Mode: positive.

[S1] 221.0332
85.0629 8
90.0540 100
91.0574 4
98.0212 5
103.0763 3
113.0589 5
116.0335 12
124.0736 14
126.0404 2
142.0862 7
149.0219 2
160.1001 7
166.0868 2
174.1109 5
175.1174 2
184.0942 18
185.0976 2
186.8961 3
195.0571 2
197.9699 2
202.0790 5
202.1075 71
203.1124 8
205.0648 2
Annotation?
Fragments with one fitting formula: 116.0335 C4H6NO3+. tR 60 s.

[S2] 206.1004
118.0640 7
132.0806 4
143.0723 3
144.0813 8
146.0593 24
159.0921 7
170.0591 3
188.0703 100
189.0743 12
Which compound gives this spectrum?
Likely Tryptophan, NC(Cc1c[nH]c2ccccc12)C(=O)O (C11H12N2O2, [M+H]+). Class: Indoles and derivatives. What was isolated is the M+1 isotope of that ion. tR 97 s.

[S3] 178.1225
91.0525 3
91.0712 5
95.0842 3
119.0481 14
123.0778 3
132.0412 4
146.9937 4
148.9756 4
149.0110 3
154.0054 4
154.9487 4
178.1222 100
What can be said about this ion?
Best ion formula, uncertain: C11H16NO+. tR 106 s.

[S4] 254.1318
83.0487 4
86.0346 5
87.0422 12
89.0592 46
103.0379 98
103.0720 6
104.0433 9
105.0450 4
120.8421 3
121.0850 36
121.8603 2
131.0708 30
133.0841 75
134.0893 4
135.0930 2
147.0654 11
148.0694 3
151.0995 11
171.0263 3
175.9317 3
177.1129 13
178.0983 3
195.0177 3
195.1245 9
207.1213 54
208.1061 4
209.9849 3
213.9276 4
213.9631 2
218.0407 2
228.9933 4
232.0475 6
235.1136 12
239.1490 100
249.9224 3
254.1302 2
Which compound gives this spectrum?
Fragments with one fitting formula: 121.0850 C5H13O3+. tR 110 s.

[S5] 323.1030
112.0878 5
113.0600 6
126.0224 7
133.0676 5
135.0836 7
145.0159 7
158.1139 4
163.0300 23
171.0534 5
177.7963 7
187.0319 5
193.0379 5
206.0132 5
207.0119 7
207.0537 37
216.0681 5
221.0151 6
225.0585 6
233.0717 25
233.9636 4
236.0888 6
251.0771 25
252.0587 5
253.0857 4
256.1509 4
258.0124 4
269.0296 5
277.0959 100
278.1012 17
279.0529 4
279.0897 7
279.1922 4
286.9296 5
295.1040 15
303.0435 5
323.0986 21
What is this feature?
Reads as metal adduct ion. tR 114 s.

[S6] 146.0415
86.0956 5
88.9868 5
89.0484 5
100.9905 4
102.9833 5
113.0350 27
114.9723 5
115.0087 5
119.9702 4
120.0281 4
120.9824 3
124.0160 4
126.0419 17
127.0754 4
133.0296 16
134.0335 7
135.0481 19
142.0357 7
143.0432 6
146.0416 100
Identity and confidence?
Unknown. tR 114 s.

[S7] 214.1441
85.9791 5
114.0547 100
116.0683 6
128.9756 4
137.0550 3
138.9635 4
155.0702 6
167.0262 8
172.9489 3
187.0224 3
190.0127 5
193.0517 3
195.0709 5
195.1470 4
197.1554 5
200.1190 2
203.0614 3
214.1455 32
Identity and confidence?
Best ion formula, uncertain: C11H20NO3+. tR 119 s.
Peaks:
  214.1455 = C11H20NO3+ precursor
  155.0702 = C8H11O3+ (loss of C3H9N)
  114.0547 = C5H8NO2+

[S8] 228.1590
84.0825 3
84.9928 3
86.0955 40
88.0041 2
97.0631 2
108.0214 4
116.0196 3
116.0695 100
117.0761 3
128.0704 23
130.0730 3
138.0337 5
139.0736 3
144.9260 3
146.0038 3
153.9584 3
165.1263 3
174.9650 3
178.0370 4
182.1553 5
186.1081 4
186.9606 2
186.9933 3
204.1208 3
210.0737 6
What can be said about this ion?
Likely formula C12H21NO3 ([M+H]+, ion C12H22NO3+). This scan alone may not settle the call. tR 119 s.
Peaks:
  128.0704 = C6H10NO2+
  116.0695 = C5H10NO2+
  86.0955 = C5H12N+

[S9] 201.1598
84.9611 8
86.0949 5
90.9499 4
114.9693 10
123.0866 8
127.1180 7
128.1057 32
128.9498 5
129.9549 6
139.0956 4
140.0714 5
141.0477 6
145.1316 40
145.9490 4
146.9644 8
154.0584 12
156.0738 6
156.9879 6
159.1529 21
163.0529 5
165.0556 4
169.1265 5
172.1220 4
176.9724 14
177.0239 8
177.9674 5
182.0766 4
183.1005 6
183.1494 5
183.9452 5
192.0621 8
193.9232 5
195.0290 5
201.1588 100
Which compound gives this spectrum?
Likely formula C10H20N2O2 ([M+H]+, ion C10H21N2O2+). tR 120 s.

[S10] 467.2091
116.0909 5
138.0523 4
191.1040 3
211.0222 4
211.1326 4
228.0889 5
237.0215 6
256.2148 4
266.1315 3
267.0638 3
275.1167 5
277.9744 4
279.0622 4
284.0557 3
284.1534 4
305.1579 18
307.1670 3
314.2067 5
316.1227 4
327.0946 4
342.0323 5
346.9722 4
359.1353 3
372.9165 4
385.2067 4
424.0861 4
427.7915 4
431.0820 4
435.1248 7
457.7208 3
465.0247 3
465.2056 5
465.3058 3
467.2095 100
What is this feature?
Best ion formula, uncertain: C18H36NaO12+. This ion alone may not settle the call. tR 123 s.

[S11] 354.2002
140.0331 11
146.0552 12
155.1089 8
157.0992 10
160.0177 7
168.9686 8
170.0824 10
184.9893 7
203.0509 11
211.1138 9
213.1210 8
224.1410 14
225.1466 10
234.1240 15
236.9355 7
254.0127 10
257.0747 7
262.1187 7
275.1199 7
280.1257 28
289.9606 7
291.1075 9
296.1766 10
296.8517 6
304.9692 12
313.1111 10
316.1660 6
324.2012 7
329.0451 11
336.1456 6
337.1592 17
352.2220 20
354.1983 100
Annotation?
Best ion formula, uncertain: C15H29N3NaO5+. This ion alone may not settle the call. tR 123 s.

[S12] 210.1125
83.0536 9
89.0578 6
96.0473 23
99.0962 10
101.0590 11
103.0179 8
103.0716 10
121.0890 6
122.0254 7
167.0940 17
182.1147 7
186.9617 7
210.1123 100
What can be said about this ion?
Likely formula C11H15NO3 ([M+H]+, ion C11H16NO3+). tR 124 s.

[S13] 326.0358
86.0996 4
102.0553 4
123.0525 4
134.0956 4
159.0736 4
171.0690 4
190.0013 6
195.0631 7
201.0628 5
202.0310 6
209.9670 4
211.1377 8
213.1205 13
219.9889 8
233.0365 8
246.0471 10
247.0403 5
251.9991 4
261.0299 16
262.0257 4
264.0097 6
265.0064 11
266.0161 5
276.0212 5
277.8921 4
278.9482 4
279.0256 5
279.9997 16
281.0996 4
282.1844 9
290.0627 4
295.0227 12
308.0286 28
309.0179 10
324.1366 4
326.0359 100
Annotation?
Best ion formula, uncertain: C13H13ClN3O3S+. tR 127 s.

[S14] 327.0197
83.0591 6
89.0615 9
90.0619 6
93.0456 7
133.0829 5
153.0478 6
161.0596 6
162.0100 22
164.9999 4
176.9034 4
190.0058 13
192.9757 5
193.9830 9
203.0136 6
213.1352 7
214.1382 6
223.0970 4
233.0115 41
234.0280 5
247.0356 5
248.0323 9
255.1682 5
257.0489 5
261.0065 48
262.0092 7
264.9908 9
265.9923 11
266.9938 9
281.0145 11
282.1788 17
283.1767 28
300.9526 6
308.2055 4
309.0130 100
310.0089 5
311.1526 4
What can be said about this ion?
Best ion formula, uncertain: C13H12ClN2O4S+. tR 129 s.

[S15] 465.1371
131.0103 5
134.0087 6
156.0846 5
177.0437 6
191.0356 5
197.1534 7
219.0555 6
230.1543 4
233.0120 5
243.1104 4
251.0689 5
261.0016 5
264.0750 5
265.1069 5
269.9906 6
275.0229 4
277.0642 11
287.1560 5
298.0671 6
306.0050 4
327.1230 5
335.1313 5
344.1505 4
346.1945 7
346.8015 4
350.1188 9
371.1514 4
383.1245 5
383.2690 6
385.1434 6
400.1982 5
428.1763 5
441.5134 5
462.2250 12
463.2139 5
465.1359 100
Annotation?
Best ion formula, uncertain: C20H26NaO11+. This scan alone may not settle the call. tR 129 s.

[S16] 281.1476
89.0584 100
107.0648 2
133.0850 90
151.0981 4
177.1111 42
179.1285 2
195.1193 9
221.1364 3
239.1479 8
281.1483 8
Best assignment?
Likely formula C12H22N2O4 ([M+Na]+, ion C12H22N2NaO4+). This ion alone may not settle the call. tR 130 s.
Peaks:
  281.1483 = C12H22N2NaO4+ precursor
  177.1111 = C8H17O4+
  133.0850 = C6H13O3+

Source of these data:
Sample origin: Homo sapiens
Mass spectrometer: maXis impact HD
Study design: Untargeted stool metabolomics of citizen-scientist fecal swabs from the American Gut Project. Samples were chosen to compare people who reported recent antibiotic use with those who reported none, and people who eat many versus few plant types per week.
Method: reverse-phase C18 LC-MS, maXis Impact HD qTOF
Extract: 90% ethanol-water
Material: stool (fecal swab)
Dataset: American Gut Phase 1 - Metabolomics
